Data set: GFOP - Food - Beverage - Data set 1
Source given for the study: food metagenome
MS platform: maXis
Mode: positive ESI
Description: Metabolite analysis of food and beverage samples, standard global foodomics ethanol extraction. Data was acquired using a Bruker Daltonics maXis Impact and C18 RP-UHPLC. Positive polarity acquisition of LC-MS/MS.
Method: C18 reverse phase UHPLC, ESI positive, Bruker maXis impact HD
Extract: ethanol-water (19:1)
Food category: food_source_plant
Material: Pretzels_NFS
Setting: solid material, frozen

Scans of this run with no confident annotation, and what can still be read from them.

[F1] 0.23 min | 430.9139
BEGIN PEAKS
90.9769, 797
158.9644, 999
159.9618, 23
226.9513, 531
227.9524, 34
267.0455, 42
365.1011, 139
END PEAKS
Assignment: Probably not a sample metabolite as such: salt cluster ion, C6H6O12Na7+.

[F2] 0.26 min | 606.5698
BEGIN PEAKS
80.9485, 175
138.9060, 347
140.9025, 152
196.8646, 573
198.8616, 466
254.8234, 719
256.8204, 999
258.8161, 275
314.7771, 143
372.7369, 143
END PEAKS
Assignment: Likely inorganic or metal-containing ion.

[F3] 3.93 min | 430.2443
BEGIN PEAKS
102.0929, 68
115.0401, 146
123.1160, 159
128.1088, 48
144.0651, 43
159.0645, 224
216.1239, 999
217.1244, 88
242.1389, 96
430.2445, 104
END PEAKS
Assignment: Likely COC(=O)CCC(=O)OCCN1C(C)(C)CC(OC(=O)CCC(=O)OC)CC1(C)C (C21H35NO8, [M+H]+). Class: Carboxylic acids and derivatives.
Candidates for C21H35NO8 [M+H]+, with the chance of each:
  COC(=O)CCC(=O)OCCN1C(C)(C)CC(OC(=O)CCC(=O)OC)CC1(C)C: 0.78
  something else: 0.22
Peak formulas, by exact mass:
  123.1160 C9H15+
  144.0651 C6H10NO3+
  159.0645 C7H11O4+ from *CCOC(=O)CCC(=O)OC
  216.1239 C10H18NO4+
  242.1389 C12H20NO4+
  430.2445 precursor

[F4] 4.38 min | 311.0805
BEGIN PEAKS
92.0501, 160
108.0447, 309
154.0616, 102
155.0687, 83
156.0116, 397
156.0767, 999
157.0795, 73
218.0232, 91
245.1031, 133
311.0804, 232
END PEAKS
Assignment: Likely Sulfadimethoxine, COc1cc(NS(=O)(=O)c2ccc(N)cc2)nc(OC)n1 (C12H14N4O4S, [M+H]+). Class: Benzene and substituted derivatives.
Candidates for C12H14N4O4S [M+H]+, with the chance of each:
  Sulfadimethoxine, COc1cc(NS(=O)(=O)c2ccc(N)cc2)nc(OC)n1: 0.79
  sulphamoprine, COc1cc(OC)nc(NS(=O)(=O)c2ccc(N)cc2)n1: 0.09
  Sulfadoxine, COc1ncnc(NS(=O)(=O)c2ccc(N)cc2)c1OC: 0.05
  something else: 0.07
Peak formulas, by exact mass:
  92.0501 C6H6N+ from *c1ccc(N)cc1
  108.0447 C6H6NO+
  154.0616 C6H8N3O2+ from *Nc1cc(OC)nc(OC)n1
  156.0116 C6H6NO2S+ from *S(=O)(=O)c1ccc(N)cc1
  156.0767 C6H10N3O2+ from *Nc1cc(OC)nc(OC)n1
  218.0232 C6H8N3O4S+ from *S(=O)(=O)Nc1cc(OC)nc(OC)n1
  245.1031 C12H13N4O2+ (H2O2S lost)
  311.0804 precursor

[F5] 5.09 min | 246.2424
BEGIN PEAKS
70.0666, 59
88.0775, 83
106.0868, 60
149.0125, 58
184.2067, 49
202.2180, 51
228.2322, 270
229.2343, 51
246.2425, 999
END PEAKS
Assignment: Ion C14H32NO2+, likely [M+H]+ of C14H31NO2; structure open. A better scan would help confirm this.
Candidates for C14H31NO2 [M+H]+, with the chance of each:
  3-(undecylamino)propane-1,2-diol, CCCCCCCCCCCNCC(O)CO: 0.20
  something else: 0.80
Peak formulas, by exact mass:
  106.0868 C4H12NO2+
  184.2067 C12H26N+ (C2H6O2 lost)
  228.2322 C14H30NO+ (H2O lost)
  246.2425 precursor

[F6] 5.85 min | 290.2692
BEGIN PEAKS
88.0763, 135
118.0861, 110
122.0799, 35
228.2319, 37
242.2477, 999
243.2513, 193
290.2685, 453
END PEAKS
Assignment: Ion C16H36NO3+, likely [M+H]+ of C16H35NO3; structure open. Class: Organonitrogen compounds.
Candidates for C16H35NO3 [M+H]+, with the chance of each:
  N,N-bis(2-hydroxyethyl)dodecan-1-amine oxide, CCCCCCCCCCCC[N+]([O-])(CCO)CCO: 0.46
  something else: 0.54
Peak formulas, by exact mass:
  88.0763 C4H10NO+
  118.0861 C5H12NO2+
  242.2477 C15H32NO+ (CH4O2 lost)
  290.2685 precursor

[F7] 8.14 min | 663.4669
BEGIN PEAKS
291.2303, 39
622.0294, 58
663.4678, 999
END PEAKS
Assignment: Ion formula C33H68NaO11+; adduct and structure open. Another ion of the same compound would help confirm this.

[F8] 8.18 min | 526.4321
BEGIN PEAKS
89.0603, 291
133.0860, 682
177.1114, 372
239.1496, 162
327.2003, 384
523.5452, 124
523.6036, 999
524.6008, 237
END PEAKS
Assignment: Ion C27H60NO8+, likely [M+NH4]+ of C27H56O8; structure open. Class: Organooxygen compounds. A better scan would help confirm this.
Candidates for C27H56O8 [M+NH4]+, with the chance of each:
  CCCCCCCCCCCCCOCCOCCOCCOCCOCCOCCOCCO: 0.13
  CC(C)CCCCCCCCCCOCCOCCOCCOCCOCCOCCOCCO: 0.11
  something else: 0.76
Peak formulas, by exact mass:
  239.1496 C10H23O6+
  327.2003 C14H31O8+

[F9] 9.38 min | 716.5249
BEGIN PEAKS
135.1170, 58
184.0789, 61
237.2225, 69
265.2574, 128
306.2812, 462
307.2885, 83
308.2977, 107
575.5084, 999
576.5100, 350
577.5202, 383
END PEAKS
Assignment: Ion formula C39H75NO8P+; adduct and structure open.

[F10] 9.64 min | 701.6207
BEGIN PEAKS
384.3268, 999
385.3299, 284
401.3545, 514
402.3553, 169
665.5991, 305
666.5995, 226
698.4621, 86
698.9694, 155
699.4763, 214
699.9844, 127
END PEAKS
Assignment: Tentative composition C44H81N2O4+. Class: Fatty Acyls.
Candidates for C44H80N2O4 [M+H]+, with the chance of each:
  CCCCCCC(O)CCCCCCCCCCC(=O)NCc1cccc(CNC(=O)CCCCCCCCCCC(O)CCCCCC)c1: 0.28
  CCCCCCC(O)CCCCCCCCCCC(=O)NCc1ccc(CNC(=O)CCCCCCCCCCC(O)CCCCCC)cc1: 0.17
  CCCCCCCC(O)CCCCCCCCCC(=O)NCc1cccc(CNC(=O)CCCCCCCCCC(O)CCCCCCC)c1: 0.03
  something else: 0.52
Peak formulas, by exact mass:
  384.3268 C26H42NO+
  401.3545 C26H45N2O+
  665.5991 C44H77N2O2+ (2 H2O lost)

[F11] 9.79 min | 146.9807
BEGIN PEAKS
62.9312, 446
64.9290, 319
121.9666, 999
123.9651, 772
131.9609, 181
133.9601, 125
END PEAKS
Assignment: Likely inorganic or metal-containing ion.

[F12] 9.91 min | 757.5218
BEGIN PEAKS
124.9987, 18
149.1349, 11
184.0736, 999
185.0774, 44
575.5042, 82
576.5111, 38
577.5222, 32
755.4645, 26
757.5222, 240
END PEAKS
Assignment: Tentative composition C41H75NO9P+. The selected precursor is its M+1 isotope peak.

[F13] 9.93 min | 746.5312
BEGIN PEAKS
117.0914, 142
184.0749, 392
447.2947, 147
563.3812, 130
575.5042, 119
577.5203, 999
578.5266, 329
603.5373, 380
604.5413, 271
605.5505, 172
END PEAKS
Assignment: No annotation.

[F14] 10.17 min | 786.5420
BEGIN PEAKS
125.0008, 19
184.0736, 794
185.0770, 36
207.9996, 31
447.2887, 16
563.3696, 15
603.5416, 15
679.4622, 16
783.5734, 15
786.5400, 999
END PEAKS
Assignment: Tentative composition C46H77NO7P+. Another ion of the same compound would help confirm this.
Peak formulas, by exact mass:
  184.0736 C5H15NO4P+
  786.5400 precursor

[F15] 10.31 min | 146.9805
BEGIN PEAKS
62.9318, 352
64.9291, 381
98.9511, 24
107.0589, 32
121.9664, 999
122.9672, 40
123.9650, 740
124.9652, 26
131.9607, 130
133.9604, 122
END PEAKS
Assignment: Likely inorganic or metal-containing ion.

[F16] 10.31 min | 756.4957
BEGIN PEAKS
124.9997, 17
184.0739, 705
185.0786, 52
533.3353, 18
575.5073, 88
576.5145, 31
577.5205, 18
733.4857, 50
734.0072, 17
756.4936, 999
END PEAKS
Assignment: Tentatively the lipid PC 36:8 (C44H72NO8P, [M+H-H2O]+). A better scan would help confirm this.
Peak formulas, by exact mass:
  184.0739 C5H15NO4P+
  575.5073 C40H65NO+•
  576.5145 C40H66NO+
  756.4936 precursor

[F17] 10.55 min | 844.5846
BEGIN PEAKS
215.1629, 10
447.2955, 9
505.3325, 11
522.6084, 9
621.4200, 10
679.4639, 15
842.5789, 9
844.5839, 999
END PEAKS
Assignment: Tentative composition C49H83NO8P+. A better scan would help confirm this.

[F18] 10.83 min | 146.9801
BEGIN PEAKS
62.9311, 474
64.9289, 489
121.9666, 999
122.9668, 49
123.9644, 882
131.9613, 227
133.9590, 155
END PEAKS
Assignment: Likely inorganic or metal-containing ion.

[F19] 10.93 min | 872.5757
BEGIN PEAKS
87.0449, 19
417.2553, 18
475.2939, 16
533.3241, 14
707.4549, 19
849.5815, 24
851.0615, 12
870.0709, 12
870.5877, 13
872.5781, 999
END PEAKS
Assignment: Tentative composition C50H83NO9P+. A better scan would help confirm this.

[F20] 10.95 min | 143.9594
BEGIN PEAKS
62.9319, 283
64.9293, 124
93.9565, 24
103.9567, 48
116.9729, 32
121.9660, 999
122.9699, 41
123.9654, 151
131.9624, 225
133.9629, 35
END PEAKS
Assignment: Likely inorganic or metal-containing ion.

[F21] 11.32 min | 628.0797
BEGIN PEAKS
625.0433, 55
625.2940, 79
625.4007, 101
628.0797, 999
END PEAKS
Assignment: Likely inorganic or metal-containing ion. A better scan would help confirm this.

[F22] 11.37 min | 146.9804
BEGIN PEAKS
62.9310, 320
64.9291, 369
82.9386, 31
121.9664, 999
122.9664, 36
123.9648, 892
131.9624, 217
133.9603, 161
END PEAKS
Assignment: Likely inorganic or metal-containing ion.

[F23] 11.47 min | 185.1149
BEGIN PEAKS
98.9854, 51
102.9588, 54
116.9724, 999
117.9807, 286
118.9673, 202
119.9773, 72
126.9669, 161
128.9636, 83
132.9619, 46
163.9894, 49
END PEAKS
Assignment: Likely inorganic or metal-containing ion.

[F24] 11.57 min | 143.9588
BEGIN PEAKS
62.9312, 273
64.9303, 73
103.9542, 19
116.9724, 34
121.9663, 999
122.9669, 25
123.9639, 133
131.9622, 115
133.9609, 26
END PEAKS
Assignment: Likely inorganic or metal-containing ion.

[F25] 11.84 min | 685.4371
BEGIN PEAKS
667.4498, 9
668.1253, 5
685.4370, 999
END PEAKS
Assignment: Ion formula C42H63NaO4P+; adduct and structure open. Another ion of the same compound would help confirm this.

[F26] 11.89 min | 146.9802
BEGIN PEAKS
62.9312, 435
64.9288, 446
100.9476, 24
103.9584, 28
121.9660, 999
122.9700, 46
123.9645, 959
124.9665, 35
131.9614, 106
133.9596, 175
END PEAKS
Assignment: Likely inorganic or metal-containing ion.

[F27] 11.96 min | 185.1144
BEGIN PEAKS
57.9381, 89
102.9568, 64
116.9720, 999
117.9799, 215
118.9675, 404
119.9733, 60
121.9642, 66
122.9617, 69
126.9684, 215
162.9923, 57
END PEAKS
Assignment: Likely inorganic or metal-containing ion.

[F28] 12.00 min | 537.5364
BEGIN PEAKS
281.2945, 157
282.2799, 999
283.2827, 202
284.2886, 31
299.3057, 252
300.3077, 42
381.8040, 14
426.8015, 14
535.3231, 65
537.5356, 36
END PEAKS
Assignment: [M+H]+ of C34H68N2O2; a weak lead is N-[2-(hexadecanoylamino)ethyl]hexadecanamide, CCCCCCCCCCCCCCCC(=O)NCCNC(=O)CCCCCCCCCCCCCCC or something close to it. Class: Fatty Acyls.
Candidates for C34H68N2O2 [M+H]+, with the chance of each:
  N-[2-(hexadecanoylamino)ethyl]hexadecanamide, CCCCCCCCCCCCCCCC(=O)NCCNC(=O)CCCCCCCCCCCCCCC: 0.68
  something else: 0.32
Peak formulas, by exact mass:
  281.2945 C18H37N2+
  282.2799 C18H36NO+
  299.3057 C18H39N2O+
  537.5356 precursor

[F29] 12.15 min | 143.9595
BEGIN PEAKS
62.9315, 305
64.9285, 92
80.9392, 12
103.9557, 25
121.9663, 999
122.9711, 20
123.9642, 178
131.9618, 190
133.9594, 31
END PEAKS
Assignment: Likely inorganic or metal-containing ion.

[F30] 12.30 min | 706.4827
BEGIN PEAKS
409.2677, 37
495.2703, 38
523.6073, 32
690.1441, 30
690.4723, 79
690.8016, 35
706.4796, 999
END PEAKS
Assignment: Tentative composition C37H71NO9P+. The selected precursor is its M+2 isotope peak.
